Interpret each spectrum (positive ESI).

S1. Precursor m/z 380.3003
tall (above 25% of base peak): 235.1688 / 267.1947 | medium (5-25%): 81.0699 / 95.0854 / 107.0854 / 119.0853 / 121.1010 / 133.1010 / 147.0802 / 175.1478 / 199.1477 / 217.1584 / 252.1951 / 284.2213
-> Ion C19H42NO6+, likely [M+NH4]+ of C19H38O6; structure open. This scan alone may not settle the call. Confidence 0.75. RT 629 s.
Chance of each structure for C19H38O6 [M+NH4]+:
- 2-[2-[2-(2-undecoxyethoxy)ethoxy]ethoxy]acetic acid, CCCCCCCCCCCOCCOCCOCCOCC(=O)O: 29%
- not listed: 71%
Peaks:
- 284.2213 C16H30NO3+ (C3H12O3 lost)
- 267.1947 C16H27O3+
- 199.1477 C15H19+
- 175.1478 C13H19+
- 147.0802 C10H11O+
- 119.0853 C9H11+
- 107.0854 C8H11+
- 95.0854 C7H11+
- 81.0699 C6H9+

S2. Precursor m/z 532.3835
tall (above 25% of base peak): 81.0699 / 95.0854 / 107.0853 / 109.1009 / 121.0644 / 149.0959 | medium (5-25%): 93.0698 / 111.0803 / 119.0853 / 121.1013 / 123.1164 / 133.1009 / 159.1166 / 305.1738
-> Ion C28H54NO8+, likely [M+NH4]+ of C28H50O8; structure open. This scan alone may not settle the call. Confidence 0.80. RT 631 s.
Chance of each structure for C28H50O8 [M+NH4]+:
- CC(C)(C)CC(C)(C)c1ccc(OCCOCCOCCOCCOCCOCCOCCO)cc1: 25%
- not listed: 75%
Peaks:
- 159.1166 C12H15+
- 149.0959 C10H13O+
- 123.1164 C9H15+
- 121.0644 C8H9O+
- 119.0853 C9H11+
- 111.0803 C7H11O+
- 109.1009 C8H13+
- 107.0853 C8H11+
- 95.0854 C7H11+
- 93.0698 C7H9+
- 81.0699 C6H9+

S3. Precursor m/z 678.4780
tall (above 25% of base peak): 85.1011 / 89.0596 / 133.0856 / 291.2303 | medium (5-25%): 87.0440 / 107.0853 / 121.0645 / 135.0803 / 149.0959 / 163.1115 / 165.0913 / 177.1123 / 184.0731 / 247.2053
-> [M+NH4]+ of C35H64O11; a weak lead is CCCCCCCCCc1ccc(OCCOCCOCCOCCOCCOCCOCCOCCOCCOCCO)cc1 or something close to it. Confidence 0.52. RT 638 s.
Chance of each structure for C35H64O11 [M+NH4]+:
- CCCCCCCCCc1ccc(OCCOCCOCCOCCOCCOCCOCCOCCOCCOCCO)cc1: 17%
- CCCCCCC(C)(C)c1ccc(OCCOCCOCCOCCOCCOCCOCCOCCOCCOCCO)cc1: 14%
- CC(C)CC(C)CC(C)c1ccc(OCCOCCOCCOCCOCCOCCOCCOCCOCCOCCO)cc1: 6%
- not listed: 63%
Peaks:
- 291.2303 C19H31O2+
- 247.2053 C17H27O+
- 184.0731 C9H12O4+•
- 177.1123 C8H17O4+
- 165.0913 C10H13O2+
- 163.1115 C11H15O+
- 149.0959 C10H13O+
- 135.0803 C9H11O+
- 121.0645 C8H9O+
- 107.0853 C8H11+
- 89.0596 C4H9O2+
- 87.0440 C4H7O2+
- 85.1011 C6H13+

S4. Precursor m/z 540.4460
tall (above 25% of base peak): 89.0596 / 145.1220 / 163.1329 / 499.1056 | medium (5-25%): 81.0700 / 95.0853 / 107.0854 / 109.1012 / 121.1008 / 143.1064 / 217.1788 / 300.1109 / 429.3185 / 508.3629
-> Ion C28H62NO8+, likely [M+NH4]+ of C28H58O8; structure open. This scan alone may not settle the call. Confidence 0.73. RT 654 s.
Peaks:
- 217.1788 C12H25O3+
- 163.1329 C8H19O3+
- 145.1220 C8H17O2+
- 143.1064 C8H15O2+
- 109.1012 C8H13+
- 107.0854 C8H11+
- 95.0853 C7H11+
- 81.0700 C6H9+

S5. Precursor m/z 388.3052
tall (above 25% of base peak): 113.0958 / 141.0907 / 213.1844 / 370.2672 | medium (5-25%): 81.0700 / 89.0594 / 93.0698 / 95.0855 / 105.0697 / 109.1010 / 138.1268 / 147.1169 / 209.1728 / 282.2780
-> Tentative composition C21H42NO5+. Confidence 0.65. RT 654 s.
Peaks:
- 282.2780 C18H36NO+
- 213.1844 C13H25O2+
- 147.1169 C11H15+
- 141.0907 C8H13O2+
- 113.0958 C7H13O+
- 109.1010 C8H13+
- 105.0697 C8H9+
- 95.0855 C7H11+
- 93.0698 C7H9+
- 81.0700 C6H9+

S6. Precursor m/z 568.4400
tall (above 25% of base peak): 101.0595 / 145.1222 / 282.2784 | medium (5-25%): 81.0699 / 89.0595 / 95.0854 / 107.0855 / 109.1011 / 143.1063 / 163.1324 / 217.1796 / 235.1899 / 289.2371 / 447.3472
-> Ranked ion formulas (unconfirmed): C29H62NO9+ (96% of fragment height). By mass alone: 163.1324 C8H19O3+, 145.1222 C8H17O2+, 143.1063 C8H15O2+, 109.1011 C8H13+, 107.0855 C8H11+, 101.0595 C5H9O2+, 95.0854 C7H11+, 89.0595 C4H9O2+, 81.0699 C6H9+. Commonly read as 89.0595 (polyethylene glycol unit), though other structures fit. RT 665 s.

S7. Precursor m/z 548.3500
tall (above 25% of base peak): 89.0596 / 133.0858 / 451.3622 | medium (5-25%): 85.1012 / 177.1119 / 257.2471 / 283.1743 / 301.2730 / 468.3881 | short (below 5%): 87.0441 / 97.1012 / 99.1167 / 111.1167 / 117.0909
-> By mass alone: 89.0596 C4H9O2+, 85.1012 C6H13+. Commonly read as 89.0596 (polyethylene glycol unit), though other structures fit. RT 666 s.

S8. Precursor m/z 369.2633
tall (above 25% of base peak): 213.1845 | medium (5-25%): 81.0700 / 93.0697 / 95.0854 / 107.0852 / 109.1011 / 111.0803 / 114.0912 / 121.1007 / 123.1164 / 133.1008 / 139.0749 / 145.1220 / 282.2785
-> Ion C21H37O5+, likely [M+H]+ of C21H36O5; structure open. Confidence 0.85. RT 667 s.
Chance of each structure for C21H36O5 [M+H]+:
- Beta-Cortol, CC12CCC(O)CC1CCC1C2C(O)CC2(C)C1CCC2(O)C(O)CO: 15%
- not listed: 85%
Peaks:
- 213.1845 C13H25O2+
- 145.1220 C8H17O2+
- 139.0749 C8H11O2+
- 123.1164 C9H15+
- 111.0803 C7H11O+
- 109.1011 C8H13+
- 107.0852 C8H11+
- 95.0854 C7H11+
- 93.0697 C7H9+
- 81.0700 C6H9+

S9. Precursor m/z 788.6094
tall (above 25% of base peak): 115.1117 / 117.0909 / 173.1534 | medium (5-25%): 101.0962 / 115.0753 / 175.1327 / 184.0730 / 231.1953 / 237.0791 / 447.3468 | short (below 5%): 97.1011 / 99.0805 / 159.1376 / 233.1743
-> Ion C40H86NO13+, likely [M+NH4]+ of C40H82O13; structure open. Likely class: Organooxygen compounds. Confidence 0.88. RT 674 s.
Chance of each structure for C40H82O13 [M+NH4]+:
- CCCCOCC(C)OCC(C)OCC(C)OCC(C)OCC(C)OCC(C)OCC(C)OCC(C)OCC(C)OCC(C)OCC(C)OCC(C)O: 49%
- CCCCOC(C)COC(C)COC(C)COC(C)COC(C)COC(C)COC(C)COC(C)COC(C)COC(C)COC(C)COC(C)CO: 15%
- not listed: 36%
Peaks:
- 231.1953 C13H27O3+
- 184.0730 C9H12O4+•
- 175.1327 C9H19O3+
- 173.1534 C10H21O2+
- 117.0909 C6H13O2+
- 115.1117 C7H15O+
- 115.0753 C6H11O2+
- 101.0962 C6H13O+
- 97.1011 C7H13+

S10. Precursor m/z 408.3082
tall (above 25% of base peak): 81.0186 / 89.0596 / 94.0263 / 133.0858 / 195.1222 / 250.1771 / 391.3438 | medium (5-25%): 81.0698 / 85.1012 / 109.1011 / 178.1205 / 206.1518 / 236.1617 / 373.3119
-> Tentative composition C22H43NNaO4+. Confidence 0.67. RT 682 s.
Peaks:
- 250.1771 C13H25NNaO2+
- 236.1617 C12H23NNaO2+
- 206.1518 C11H21NNaO+
- 178.1205 C9H17NNaO+
- 109.1011 C8H13+
- 94.0263 C3H5NNaO+
- 85.1012 C6H13+
- 81.0698 C6H9+
- 81.0186 CH5O4+

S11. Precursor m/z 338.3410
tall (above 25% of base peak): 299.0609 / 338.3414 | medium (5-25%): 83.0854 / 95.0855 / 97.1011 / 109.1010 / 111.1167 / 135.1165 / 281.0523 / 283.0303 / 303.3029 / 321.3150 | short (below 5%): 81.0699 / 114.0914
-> Ion formula C22H44NO+; adduct and structure open. RT 689 s.

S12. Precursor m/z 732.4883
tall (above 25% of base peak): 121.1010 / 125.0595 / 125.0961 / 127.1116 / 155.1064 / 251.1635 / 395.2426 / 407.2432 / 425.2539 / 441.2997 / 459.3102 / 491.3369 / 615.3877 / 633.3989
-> Ion C38H70NO12+, likely [M+NH4]+ of C38H66O12; structure open. Confidence 0.99. RT 693 s.
Peaks:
- 633.3989 C36H57O9+ (C2H13NO3 lost)
- 615.3877 C36H55O8+
- 425.2539 C23H37O7+
- 395.2426 C22H35O6+
- 251.1635 C15H23O3+
- 155.1064 C9H15O2+
- 127.1116 C8H15O+
- 125.0961 C8H13O+
- 125.0595 C7H9O2+

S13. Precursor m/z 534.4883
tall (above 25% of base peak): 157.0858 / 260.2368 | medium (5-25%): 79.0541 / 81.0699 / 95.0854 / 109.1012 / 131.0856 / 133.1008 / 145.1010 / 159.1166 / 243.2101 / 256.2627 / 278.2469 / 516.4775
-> Tentatively the lipid Cer 34:3;O2 (C34H63NO3, [M+H]+). Confidence 0.62. RT 707 s.
Peaks:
- 516.4775 C34H62NO2+ (H2O lost)
- 278.2469 C18H32NO+
- 260.2368 C18H30N+
- 256.2627 C16H34NO+
- 243.2101 C18H27+
- 159.1166 C12H15+
- 157.0858 C8H13O3+
- 131.0856 C10H11+
- 109.1012 C8H13+
- 95.0854 C7H11+
- 81.0699 C6H9+
- 79.0541 C6H7+

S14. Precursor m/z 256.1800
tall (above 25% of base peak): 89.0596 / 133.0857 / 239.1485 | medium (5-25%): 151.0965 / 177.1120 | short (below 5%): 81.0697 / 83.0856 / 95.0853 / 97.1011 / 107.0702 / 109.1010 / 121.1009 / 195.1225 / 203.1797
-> No annotation. RT 709 s.

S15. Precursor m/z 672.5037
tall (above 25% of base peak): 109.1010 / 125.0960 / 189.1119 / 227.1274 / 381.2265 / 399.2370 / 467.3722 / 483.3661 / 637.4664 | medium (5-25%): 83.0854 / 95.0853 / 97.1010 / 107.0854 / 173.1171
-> Tentative composition C37H70NO9+. RT 721 s.
Peaks:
- 637.4664 C37H65O8+ (H2O + NH3 lost)
- 483.3661 C28H51O6+
- 467.3722 C28H51O5+
- 399.2370 C21H35O7+
- 227.1274 C12H19O4+
- 189.1119 C9H17O4+
- 173.1171 C9H17O3+
- 125.0960 C8H13O+
- 109.1010 C8H13+
- 107.0854 C8H11+
- 97.1010 C7H13+
- 95.0853 C7H11+
- 83.0854 C6H11+

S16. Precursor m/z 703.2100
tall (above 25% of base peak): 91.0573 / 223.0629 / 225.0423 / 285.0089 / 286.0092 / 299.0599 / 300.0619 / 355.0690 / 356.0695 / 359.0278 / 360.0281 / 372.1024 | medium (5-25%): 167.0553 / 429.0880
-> Reads as siloxane background ion. Confidence 0.95. RT 722 s.

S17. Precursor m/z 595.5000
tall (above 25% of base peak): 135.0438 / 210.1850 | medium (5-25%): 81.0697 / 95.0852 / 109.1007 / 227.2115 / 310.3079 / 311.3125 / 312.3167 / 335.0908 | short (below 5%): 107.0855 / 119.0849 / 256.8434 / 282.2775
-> By mass alone: 109.1007 C8H13+, 95.0852 C7H11+, 81.0697 C6H9+. RT 724 s.

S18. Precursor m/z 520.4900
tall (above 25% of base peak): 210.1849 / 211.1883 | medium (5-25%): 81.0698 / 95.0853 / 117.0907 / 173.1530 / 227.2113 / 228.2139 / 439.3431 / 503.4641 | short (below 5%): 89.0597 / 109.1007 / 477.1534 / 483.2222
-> Tentative composition C33H63N2O2+. The selected precursor is its M+1 isotope peak. Confidence 0.86. RT 726 s.

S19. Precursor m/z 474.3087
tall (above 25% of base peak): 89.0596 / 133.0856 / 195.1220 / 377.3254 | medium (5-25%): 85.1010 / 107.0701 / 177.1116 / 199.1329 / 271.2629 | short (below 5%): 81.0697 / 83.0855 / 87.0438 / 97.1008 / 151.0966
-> [M+NH4]+ of C21H44O8S; a weak lead is CCCCCCCCCCCCCOCCOCCOCCOCCOS(=O)(=O)O or something close to it. Likely class: Organic sulfuric acids and derivatives. Confidence 0.63. RT 727 s.
Chance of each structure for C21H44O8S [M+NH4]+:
- CCCCCCCCCCCCCOCCOCCOCCOCCOS(=O)(=O)O: 63%
- not listed: 37%
Peaks:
- 377.3254 C21H45O5+ (H3NO3S lost)
- 271.2629 C17H35O2+
- 199.1329 C11H19O3+
- 195.1220 C8H19O5+
- 177.1116 C8H17O4+
- 107.0701 C4H11O3+
- 89.0596 C4H9O2+
- 85.1010 C6H13+

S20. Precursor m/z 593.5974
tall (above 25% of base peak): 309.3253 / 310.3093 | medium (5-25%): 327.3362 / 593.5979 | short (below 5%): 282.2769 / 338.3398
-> [M+H]+ of C38H76N2O2; probably CCCCCCCCCCCCCCCCCC(=O)NCCNC(=O)CCCCCCCCCCCCCCCCC or a near isomer. Likely class: Fatty Acyls. Confidence 0.75. RT 734 s.
Chance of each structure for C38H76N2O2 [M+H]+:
- CCCCCCCCCCCCCCCCCC(=O)NCCNC(=O)CCCCCCCCCCCCCCCCC: 75%
- not listed: 25%
Peaks:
- 593.5979 C38H77N2O2+ (precursor)
- 327.3362 C20H43N2O+
- 310.3093 C20H40NO+
- 309.3253 C20H41N2+

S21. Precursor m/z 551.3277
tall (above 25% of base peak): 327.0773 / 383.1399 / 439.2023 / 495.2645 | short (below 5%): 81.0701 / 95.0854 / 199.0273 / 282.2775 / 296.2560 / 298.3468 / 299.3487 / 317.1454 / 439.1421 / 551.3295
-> [M+H]+ of C34H47O4P; best candidate, uncertain: bis(2,4-ditert-butylphenyl) phenyl phosphate, CC(C)(C)c1ccc(OP(=O)(Oc2ccccc2)Oc2ccc(C(C)(C)C)cc2C(C)(C)C)c(C(C)(C)C)c1. Likely class: Organic phosphoric acids and derivatives. Confidence 0.54. RT 755 s.
Chance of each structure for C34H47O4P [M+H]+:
- bis(2,4-ditert-butylphenyl) phenyl phosphate, CC(C)(C)c1ccc(OP(=O)(Oc2ccccc2)Oc2ccc(C(C)(C)C)cc2C(C)(C)C)c(C(C)(C)C)c1: 54%
- not listed: 46%
Peaks:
- 551.3295 C34H48O4P+ (precursor)
- 495.2645 C30H40O4P+ (C4H8 lost)
- 439.2023 C26H32O4P+
- 383.1399 C22H24O4P+
- 327.0773 C18H16O4P+

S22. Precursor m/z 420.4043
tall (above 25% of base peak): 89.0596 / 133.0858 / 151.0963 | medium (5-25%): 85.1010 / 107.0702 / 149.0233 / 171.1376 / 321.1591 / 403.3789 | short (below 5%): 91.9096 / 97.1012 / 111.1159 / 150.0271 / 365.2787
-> [M+NH4]+ of C24H50O4; a weak lead is 2-[2-(2-octadecoxyethoxy)ethoxy]ethanol, CCCCCCCCCCCCCCCCCCOCCOCCOCCO or something close to it. Likely class: Organooxygen compounds. Confidence 0.65. RT 758 s.
Chance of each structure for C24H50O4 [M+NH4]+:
- 2-[2-(2-octadecoxyethoxy)ethoxy]ethanol, CCCCCCCCCCCCCCCCCCOCCOCCOCCO: 65%
- CC(C)CCCCCCCCCCCCCCCOCCOCCOCCO (in silico): 3%
- not listed: 32%
Peaks:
- 403.3789 C24H51O4+ (NH3 lost)
- 171.1376 C10H19O2+
- 151.0963 C6H15O4+
- 107.0702 C4H11O3+
- 85.1010 C6H13+

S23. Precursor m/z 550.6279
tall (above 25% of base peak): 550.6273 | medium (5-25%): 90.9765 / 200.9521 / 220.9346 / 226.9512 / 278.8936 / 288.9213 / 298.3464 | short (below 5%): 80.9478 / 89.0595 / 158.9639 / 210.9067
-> Reads as inorganic or metal-containing ion. Confidence 0.80. RT 785 s.

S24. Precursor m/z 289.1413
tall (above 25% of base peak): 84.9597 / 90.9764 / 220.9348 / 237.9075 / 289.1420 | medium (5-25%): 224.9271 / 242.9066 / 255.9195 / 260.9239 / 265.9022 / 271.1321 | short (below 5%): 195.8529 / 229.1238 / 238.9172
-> Ion formula C15H22NaO4+; adduct and structure open. This ion alone may not settle the call. Some main peaks are unassigned, so the spectrum may be mixed. RT 804 s.

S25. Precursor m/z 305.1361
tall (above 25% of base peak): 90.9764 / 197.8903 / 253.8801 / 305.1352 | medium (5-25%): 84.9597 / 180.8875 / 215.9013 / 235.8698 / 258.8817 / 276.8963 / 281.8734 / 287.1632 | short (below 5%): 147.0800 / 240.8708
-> Tentative composition C15H22NaO5+. This ion alone may not settle the call. Some main peaks are unassigned, so the spectrum may be mixed. RT 804 s.
